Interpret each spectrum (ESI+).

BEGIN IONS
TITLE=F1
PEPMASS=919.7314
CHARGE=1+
67.0542 9 C5H7+
69.0697 4 C5H9+
79.0540 3 C6H7+
81.0697 12 C6H9+
83.0852 5 C6H11+
93.0697 5 C7H9+
95.0854 11 C7H11+
107.0853 3 C8H11+
109.1008 7 C8H13+
121.1009 4 C9H13+
135.1161 2 C10H15+
146.9805 6
301.2140 3 C18H30NaO2+
319.2231 10 C18H32NaO3+
597.4874 2 C39H65O4+
623.4971 4 C39H68NaO4+
637.4776 14 C39H66NaO5+
638.4831 5
639.4924 14 C39H68NaO5+
640.4988 3
780.5480 5
919.7327 100 C57H100NaO7+ (precursor)
END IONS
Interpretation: Likely formula C57H100O7 ([M+Na]+, ion C57H100NaO7+). (p = 0.74). RT = 9.1 min

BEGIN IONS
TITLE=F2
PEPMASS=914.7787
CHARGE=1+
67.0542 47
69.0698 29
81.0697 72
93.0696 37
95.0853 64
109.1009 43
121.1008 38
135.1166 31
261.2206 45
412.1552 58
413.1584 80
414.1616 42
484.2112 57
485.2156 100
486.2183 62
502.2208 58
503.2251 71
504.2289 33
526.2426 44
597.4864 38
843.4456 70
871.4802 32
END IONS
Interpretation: Ion formula C57H104NO7+; adduct and structure open. RT = 9.4 min

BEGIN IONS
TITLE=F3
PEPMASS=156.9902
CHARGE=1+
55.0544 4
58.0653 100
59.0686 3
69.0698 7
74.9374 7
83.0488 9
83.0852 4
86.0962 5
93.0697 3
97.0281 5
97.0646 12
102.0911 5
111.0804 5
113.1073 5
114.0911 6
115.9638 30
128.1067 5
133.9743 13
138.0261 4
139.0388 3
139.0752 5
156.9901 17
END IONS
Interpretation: No confident match or formula. RT = 9.1 min

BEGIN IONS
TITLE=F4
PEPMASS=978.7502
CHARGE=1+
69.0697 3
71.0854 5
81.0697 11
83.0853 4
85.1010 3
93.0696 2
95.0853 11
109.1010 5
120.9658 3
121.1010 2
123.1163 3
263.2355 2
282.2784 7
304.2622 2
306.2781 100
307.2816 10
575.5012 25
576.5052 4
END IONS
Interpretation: Small ions: 95.0853 C7H11+, 81.0697 C6H9+. RT = 9.3 min

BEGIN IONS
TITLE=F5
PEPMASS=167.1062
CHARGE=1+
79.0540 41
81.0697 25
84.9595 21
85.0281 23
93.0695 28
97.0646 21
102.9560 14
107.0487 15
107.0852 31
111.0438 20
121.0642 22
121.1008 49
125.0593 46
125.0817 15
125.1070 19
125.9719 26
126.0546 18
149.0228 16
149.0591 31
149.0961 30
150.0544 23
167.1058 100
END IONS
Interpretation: Precursor loses H2O to 149.0961, C3H6 to 125.0593, CH2O2 to 121.1008, C2H4O2 to 107.0852. Small ions: 149.0961 C10H13O+, 125.1070 C7H13N2+, 125.0593 C7H9O2+, 121.1008 C9H13+, 121.0642 C8H9O+, 111.0438 C6H7O2+, 107.0852 C8H11+, 107.0487 C7H7O+, 97.0646 C6H9O+, 93.0695 C7H9+, 85.0281 C4H5O2+, 81.0697 C6H9+, 79.0540 C6H7+. RT = 9.2 min

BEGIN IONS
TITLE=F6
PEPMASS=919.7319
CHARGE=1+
67.0542 10 C5H7+
69.0698 5 C5H9+
81.0696 12 C6H9+
83.0853 6 C6H11+
93.0696 5 C7H9+
95.0853 11 C7H11+
97.1010 4 C7H13+
107.0854 4 C8H11+
109.1009 5 C8H13+
121.1009 4 C9H13+
135.1162 4 C10H15+
146.9814 4
261.2211 4 C18H29O+
319.2232 9 C18H32NaO3+
597.4857 3
601.5163 3
623.5002 3
637.4767 12 C39H66NaO5+
638.4821 3
639.4924 12 C39H68NaO5+
780.5486 3
919.7324 100 C57H100NaO7+ (precursor)
END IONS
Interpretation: Likely formula C57H100O7 ([M+Na]+, ion C57H100NaO7+). (p = 0.75). RT = 9.3 min

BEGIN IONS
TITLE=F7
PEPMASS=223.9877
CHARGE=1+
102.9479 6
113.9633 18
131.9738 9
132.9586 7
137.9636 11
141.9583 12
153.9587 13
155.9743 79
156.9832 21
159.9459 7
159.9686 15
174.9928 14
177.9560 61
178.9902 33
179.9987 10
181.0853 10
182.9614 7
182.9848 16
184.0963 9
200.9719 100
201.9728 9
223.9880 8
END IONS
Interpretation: Likely inorganic or metal-containing ion. (p = 0.80). RT = 9.2 min

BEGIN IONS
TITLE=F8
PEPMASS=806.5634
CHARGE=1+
67.0542 9 C5H7+
69.0698 7 C5H9+
71.0728 5
81.0696 11 C6H9+
83.0853 5 C6H11+
86.0962 46 C5H12N+
93.0697 3
95.0853 12 C7H11+
97.1008 4
107.0853 3
109.1009 6 C8H13+
121.1010 4
135.1164 3
146.9813 100 C2H5NaO4P+
188.0078 5 C4H8NNaO4P+
601.5172 9
602.5155 3
623.4982 30
624.5018 8
747.4907 18 C41H73NaO8P+ loss of C3H9N
748.4942 4
806.5634 19 C44H82NNaO8P+ (precursor)
END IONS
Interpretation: Likely formula C44H82NO8P ([M+Na]+, ion C44H82NNaO8P+). (p = 0.84). RT = 9.2 min

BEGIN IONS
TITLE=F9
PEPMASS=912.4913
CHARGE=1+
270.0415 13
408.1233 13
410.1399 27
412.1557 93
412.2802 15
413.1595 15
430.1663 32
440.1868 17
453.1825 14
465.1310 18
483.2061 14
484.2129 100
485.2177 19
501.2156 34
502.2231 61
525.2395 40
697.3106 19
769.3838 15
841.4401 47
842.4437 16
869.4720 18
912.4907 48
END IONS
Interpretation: Not annotated. RT = 9.2 min

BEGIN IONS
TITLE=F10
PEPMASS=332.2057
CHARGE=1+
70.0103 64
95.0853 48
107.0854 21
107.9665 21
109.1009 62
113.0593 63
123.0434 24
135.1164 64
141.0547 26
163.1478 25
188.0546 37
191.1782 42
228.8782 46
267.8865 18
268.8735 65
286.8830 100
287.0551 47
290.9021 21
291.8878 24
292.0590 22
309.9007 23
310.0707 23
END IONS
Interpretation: Ion formula probably C16H30NO6+. A better scan would help confirm this. RT = 9.2 min

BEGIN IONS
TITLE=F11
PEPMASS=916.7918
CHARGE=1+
67.0542 57 C5H7+
69.0697 32 C5H9+
79.0539 22 C6H7+
81.0696 100 C6H9+
83.0853 39 C6H11+
93.0695 47 C7H9+
95.0854 80 C7H11+
97.1008 26 C7H13+
107.0853 37 C8H11+
109.1008 40 C8H13+
121.1007 38 C9H13+
135.1163 32 C10H15+
149.1317 33 C11H17+
163.1474 23 C12H19+
243.2092 27 C18H27+
261.2213 59 C18H29O+
573.4834 29
575.5006 52 C37H67O4+
597.4838 40
598.4890 23
599.4972 21
601.5167 27 C39H69O4+
END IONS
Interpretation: Ion formula probably C57H106NO7+. (p = 0.56). RT = 9.1 min

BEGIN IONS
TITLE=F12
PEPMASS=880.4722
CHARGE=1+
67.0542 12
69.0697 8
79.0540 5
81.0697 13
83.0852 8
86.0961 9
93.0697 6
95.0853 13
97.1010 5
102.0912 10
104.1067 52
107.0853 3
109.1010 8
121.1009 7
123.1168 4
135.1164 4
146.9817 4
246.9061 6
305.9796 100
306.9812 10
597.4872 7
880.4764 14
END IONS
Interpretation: Small ions: 121.1009 C9H13+, 109.1010 C8H13+, 104.1067 C5H14NO+, 102.0912 C5H12NO+, 95.0853 C7H11+, 93.0697 C7H9+, 86.0961 C5H12N+, 83.0852 C6H11+, 81.0697 C6H9+, 69.0697 C5H9+, 67.0542 C5H7+. RT = 9.2 min

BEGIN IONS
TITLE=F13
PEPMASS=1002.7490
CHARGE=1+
71.0854 3
81.0697 12 C6H9+
83.0853 4 C6H11+
93.0697 4
95.0853 13 C7H11+
109.1009 7 C8H13+
120.9658 19
123.1165 4
306.2782 100 C20H36NO+
307.2811 11
308.2923 3
426.2362 13
427.2380 3
428.2522 5
551.5006 5
575.4995 7
577.5159 5 C37H69O4+
597.4857 5
598.4872 3
599.5004 26 C39H67O4+
600.5037 6
697.4724 4
END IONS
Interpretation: Ion formula probably C59H105NO9P+. This ion alone may not settle the call. (p = 0.62). RT = 9.3 min

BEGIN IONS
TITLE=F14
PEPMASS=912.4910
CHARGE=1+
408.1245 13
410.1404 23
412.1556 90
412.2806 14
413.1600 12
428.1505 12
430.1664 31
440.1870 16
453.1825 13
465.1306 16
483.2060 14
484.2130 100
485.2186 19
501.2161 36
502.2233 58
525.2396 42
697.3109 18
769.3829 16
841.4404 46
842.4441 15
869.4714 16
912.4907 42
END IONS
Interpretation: No confident match or formula. RT = 9.4 min

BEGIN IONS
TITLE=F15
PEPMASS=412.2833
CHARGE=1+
95.0852 4 C7H11+
97.0644 4 C6H9O+
109.1008 4 C8H13+
119.0851 4 C9H11+
143.0851 9 C11H11+
170.1170 17 C9H16NO2+
182.1170 71 C10H16NO2+
183.1202 4
196.0962 9 C10H14NO3+
196.1328 7 C11H18NO2+
201.1632 5 C15H21+
213.1631 14 C16H21+ loss of C10H17NO3
214.1067 100
215.1102 6
217.1943 8 C16H25+ loss of C10H13NO3
224.1638 7 C13H22NO2+ loss of C13H16O
225.1631 10 C17H21+ loss of C9H17NO3
231.1735 9 C16H23O+ loss of C10H15NO2
243.1733 4
384.2885 8 C25H38NO2+ loss of CO
394.2726 23 C26H36NO2+ loss of H2O
412.2830 48 C26H38NO3+ (precursor)
END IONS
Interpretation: Ion formula C26H38NO3+; adduct and structure open. (p = 0.99). RT = 9.2 min

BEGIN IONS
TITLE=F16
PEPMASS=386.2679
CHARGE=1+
95.0853 7 C7H11+
119.0853 6 C9H11+
121.1008 4
135.1164 4 C10H15+
147.1163 5 C11H15+
170.1170 50 C9H16NO2+
173.1320 29 C13H17+
175.1476 11 C13H19+
182.1169 7 C10H16NO2+
189.1632 7 C14H21+ loss of C10H15NO3
191.1789 19 C14H23+ loss of C10H13NO3
196.0964 9 C10H14NO3+ loss of C14H22
196.1327 27 C11H18NO2+ loss of C13H18O
199.1475 9 C15H19+ loss of C9H17NO3
214.1067 100
215.1099 6
217.1585 4
311.1865 5
358.2731 5 C23H36NO2+ loss of CO
368.2571 59 C24H34NO2+ loss of H2O
369.2608 10
386.2672 98 C24H36NO3+ (precursor)
END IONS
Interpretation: Likely formula C24H35NO3 ([M+H]+, ion C24H36NO3+). (p = 0.92). RT = 9.1 min

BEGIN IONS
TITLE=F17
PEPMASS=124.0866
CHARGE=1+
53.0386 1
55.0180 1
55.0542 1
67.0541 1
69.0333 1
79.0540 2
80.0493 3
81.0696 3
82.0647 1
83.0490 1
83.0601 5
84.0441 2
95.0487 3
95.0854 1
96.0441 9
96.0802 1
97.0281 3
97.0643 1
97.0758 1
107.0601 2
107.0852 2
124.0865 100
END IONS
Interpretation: Ion formula C6H10N3+; adduct and structure open. RT = 9.1 min

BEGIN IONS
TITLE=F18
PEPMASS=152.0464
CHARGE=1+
78.9985 4
88.0039 36
89.0016 9
97.0093 16
98.0070 4
100.0138 6
110.0597 2
111.0198 100 C4H8KO+ loss of C2H3N
112.0175 26
115.9636 9
117.9591 2
133.9742 5
138.9796 5
END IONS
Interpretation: Ion formula probably C6H11KNO+. This ion alone may not settle the call. (p = 0.50). RT = 9.3 min

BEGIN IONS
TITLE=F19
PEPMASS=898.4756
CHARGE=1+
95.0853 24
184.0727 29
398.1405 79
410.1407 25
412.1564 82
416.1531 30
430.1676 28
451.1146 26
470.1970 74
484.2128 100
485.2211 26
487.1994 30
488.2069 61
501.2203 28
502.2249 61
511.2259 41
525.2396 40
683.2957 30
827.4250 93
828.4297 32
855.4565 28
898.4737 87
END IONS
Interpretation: Small ions: 95.0853 C7H11+. RT = 9.2 min

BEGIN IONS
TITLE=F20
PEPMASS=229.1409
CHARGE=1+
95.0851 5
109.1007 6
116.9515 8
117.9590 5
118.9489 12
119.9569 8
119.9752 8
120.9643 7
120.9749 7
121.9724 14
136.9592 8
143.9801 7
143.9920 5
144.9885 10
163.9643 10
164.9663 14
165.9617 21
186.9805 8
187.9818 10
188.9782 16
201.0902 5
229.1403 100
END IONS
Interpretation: No annotation. RT = 9.2 min

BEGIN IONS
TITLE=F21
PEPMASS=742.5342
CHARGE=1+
55.0545 4
57.0700 3
67.0542 9 C5H7+
69.0698 9 C5H9+
81.0697 13 C6H9+
83.0853 8 C6H11+
95.0852 11 C7H11+
97.1010 6 C7H13+
107.0855 3
109.1007 5 C8H13+
121.1007 4 C9H13+
123.1161 3
135.1164 4
306.2781 100 C20H36NO+
307.2818 22
308.2936 52 C20H38NO+
309.2974 6
337.2725 12 C21H37O3+
338.2758 4
339.2881 23 C21H39O3+
601.5162 13 C39H69O4+ loss of C2H8NO4P
602.5182 4
END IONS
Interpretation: Tentatively LNAPE 18:1/N-18:2, CCCCCC=CCC=CCCCCCCCC(=O)NCCOP(=O)(O)OCC(O)COC(=O)CCCCCCCC=CCCCCCCCC or a related isomer (C41H76NO8P, [M+H]+). (p = 0.56). RT = 9.1 min.
Chance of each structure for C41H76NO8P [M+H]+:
  0.56 LNAPE 18:1/N-18:2, CCCCCC=CCC=CCCCCCCCC(=O)NCCOP(=O)(O)OCC(O)COC(=O)CCCCCCCC=CCCCCCCCC
  0.44 something else

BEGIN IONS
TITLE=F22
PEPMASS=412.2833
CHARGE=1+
97.0645 4 C6H9O+
109.1008 4 C8H13+
119.0852 4 C9H11+
143.0851 10 C11H11+
170.1170 17 C9H16NO2+
182.1170 71 C10H16NO2+
183.1202 5
196.0961 10 C10H14NO3+
196.1328 8 C11H18NO2+
201.1632 5 C15H21+
213.1631 14 C16H21+ loss of C10H17NO3
214.1067 100
215.1102 6
217.1943 8 C16H25+ loss of C10H13NO3
224.1638 7 C13H22NO2+ loss of C13H16O
225.1632 10 C17H21+ loss of C9H17NO3
231.1736 9 C16H23O+ loss of C10H15NO2
243.1736 4 C17H23O+ loss of C9H15NO2
384.2886 8 C25H38NO2+ loss of CO
394.2726 23 C26H36NO2+ loss of H2O
395.2758 4
412.2830 48 C26H38NO3+ (precursor)
END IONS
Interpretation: Ion formula C26H38NO3+; adduct and structure open. Likely class: Prenol lipids. (p = 0.99). RT = 9.4 min

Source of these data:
Acquired on: Q Exactive
Run type: blank
Method: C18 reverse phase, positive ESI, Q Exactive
Study: Chemical and Genetic Fungal Diversity
